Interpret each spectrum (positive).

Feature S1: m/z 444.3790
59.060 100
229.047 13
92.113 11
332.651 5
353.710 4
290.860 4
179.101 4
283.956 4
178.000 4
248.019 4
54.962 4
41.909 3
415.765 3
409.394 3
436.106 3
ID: Candidate ion formulas, none certain: C24H50N3O4+, score 0.12. RT 3.1 min.

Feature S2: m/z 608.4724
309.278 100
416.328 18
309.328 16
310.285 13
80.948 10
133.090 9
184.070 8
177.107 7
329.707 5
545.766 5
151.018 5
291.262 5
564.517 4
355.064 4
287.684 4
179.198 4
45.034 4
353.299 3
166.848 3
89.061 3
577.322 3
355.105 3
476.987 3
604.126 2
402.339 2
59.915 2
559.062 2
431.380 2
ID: C32H66NO9+; most likely C32H62O9 as [M+NH4]+. No structure assigned. This scan alone may not settle the call. (p = 0.79). RT 3.2 min.
Peaks:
- 309.278: C20H37O2+
Chance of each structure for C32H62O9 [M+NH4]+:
- CCCCCCCCC=CCCCCCCCC(=O)OCCOCCOCCOCCOCCOCCOCCO (in silico): 15%
- not listed: 85%

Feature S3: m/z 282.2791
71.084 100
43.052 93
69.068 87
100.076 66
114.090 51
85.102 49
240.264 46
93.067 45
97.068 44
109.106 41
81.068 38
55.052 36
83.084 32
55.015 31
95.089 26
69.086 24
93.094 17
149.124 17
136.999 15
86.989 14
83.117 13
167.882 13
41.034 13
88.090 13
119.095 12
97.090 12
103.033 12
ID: C18H36NO+; most likely C18H35NO as [M+H]+. No structure assigned. Some main peaks are unassigned, so the spectrum may be mixed. RT 2.8 min.

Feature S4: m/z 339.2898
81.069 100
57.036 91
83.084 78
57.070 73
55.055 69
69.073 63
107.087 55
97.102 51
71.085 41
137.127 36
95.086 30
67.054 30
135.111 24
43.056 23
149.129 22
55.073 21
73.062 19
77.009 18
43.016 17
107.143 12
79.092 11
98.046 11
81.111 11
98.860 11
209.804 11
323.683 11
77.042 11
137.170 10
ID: Composition C21H39O3+; not identified further. May be an in-source fragment. Some main peaks are unassigned, so the spectrum may be mixed. RT 3.2 min.

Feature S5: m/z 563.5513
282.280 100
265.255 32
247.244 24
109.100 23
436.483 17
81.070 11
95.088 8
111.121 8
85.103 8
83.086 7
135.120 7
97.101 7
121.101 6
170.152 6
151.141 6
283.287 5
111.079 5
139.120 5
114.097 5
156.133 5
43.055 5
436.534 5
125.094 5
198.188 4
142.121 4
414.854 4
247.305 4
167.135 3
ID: The ion at 282.280 would be the monomer if this is a proton-bound dimer. RT 2.7 min.

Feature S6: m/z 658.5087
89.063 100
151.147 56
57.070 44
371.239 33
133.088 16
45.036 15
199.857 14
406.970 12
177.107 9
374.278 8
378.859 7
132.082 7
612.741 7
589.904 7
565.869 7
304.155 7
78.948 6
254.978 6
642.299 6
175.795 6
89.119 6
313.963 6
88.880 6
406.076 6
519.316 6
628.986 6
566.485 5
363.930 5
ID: C33H72NO11+; most likely C33H68O11 as [M+NH4]+. No structure assigned. RT 2.2 min.

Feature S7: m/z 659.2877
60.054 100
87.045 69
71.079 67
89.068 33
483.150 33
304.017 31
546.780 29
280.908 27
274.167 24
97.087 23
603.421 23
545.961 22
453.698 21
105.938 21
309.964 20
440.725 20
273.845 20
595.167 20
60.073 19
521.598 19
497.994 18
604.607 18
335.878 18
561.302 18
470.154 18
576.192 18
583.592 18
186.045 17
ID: Ion formula probably C33H50NaO8P2+. This ion alone may not settle the call. RT 2.8 min.

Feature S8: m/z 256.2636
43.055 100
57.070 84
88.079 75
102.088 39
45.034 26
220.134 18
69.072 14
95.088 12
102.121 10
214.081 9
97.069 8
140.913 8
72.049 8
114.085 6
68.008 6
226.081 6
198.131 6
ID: Composition C16H34NO+; not identified further. RT 2.5 min.

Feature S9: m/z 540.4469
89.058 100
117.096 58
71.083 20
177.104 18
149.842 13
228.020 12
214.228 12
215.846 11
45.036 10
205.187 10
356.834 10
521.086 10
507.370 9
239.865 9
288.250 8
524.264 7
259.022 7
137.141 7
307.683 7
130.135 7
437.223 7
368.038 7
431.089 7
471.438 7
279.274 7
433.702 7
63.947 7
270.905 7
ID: Ion formula probably C28H62NO8+. This scan alone may not settle the call. Some main peaks are unassigned, so the spectrum may be mixed. RT 2.9 min.

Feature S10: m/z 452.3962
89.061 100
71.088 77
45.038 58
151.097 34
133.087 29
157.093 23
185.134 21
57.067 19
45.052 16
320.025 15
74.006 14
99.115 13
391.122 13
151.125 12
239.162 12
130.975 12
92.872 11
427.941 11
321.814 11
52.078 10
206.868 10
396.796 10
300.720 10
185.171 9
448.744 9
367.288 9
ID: Ion formula probably C24H54NO6+. This scan alone may not settle the call. Some main peaks are unassigned, so the spectrum may be mixed. RT 2.9 min.

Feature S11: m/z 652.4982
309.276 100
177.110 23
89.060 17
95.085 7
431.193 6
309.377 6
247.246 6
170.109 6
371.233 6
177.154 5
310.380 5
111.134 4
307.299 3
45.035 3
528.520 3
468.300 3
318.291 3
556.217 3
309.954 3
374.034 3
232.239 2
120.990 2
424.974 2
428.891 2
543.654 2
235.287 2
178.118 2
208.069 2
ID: Ion formula probably C34H70NO10+. RT 2.9 min.

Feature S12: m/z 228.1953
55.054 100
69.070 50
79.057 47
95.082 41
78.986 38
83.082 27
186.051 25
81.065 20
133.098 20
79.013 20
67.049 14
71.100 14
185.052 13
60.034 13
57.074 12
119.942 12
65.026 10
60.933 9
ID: Composition C13H26NO2+; not identified further. Some main peaks are unassigned, so the spectrum may be mixed. RT 3.1 min.

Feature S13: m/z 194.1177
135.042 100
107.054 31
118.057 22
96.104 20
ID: Composition C11H16NO2+; not identified further. Some main peaks are unassigned, so the spectrum may be mixed. RT 2.4 min.

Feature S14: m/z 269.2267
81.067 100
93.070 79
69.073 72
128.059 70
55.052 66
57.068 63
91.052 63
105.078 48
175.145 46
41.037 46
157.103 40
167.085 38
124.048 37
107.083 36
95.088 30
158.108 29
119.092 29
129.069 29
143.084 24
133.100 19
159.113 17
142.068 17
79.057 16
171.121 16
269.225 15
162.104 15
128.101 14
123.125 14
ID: Ion formula probably C20H29+. This scan alone may not settle the call. Some main peaks are unassigned, so the spectrum may be mixed. RT 2.6 min.

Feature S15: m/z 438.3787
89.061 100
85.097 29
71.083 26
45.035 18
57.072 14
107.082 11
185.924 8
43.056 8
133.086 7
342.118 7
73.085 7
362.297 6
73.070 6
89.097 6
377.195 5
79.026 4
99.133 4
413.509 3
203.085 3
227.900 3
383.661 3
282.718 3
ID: Ion formula probably C23H52NO6+. This scan alone may not settle the call. RT 2.2 min.

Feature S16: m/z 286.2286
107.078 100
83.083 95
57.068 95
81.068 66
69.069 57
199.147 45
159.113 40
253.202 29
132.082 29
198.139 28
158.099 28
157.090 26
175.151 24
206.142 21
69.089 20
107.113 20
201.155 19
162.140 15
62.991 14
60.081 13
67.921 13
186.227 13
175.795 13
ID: Not annotated. RT 2.6 min.

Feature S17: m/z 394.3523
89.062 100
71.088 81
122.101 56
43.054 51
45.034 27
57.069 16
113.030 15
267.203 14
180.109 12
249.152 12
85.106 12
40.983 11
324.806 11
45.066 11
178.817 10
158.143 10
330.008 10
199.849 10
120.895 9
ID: Ion formula probably C21H48NO5+. Some main peaks are unassigned, so the spectrum may be mixed. RT 2.2 min.

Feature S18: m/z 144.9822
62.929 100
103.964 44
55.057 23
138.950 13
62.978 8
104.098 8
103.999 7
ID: Likely inorganic or metal-containing ion. (p = 0.65). RT 2.5 min.

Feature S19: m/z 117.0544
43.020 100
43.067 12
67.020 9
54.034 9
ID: C5H9O3+; most likely C5H8O3 as [M+H]+. No structure assigned. Some main peaks are unassigned, so the spectrum may be mixed. RT 3.2 min.

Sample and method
Preparation in this study: Urine frozen at -80 C; analysed by Q-TOF LC-MS/MS in positive mode; pooled group samples injected at two volumes.
Run type: pooled QC
Method: Q-TOF LC-MS/MS positive mode
Title: Metabolomics Workbench ST000329 - GNPS - Minimal change disease and focal segmental sclerosis in urine
Keywords: Metabolomics Workbench, ST000329, Metabolomics
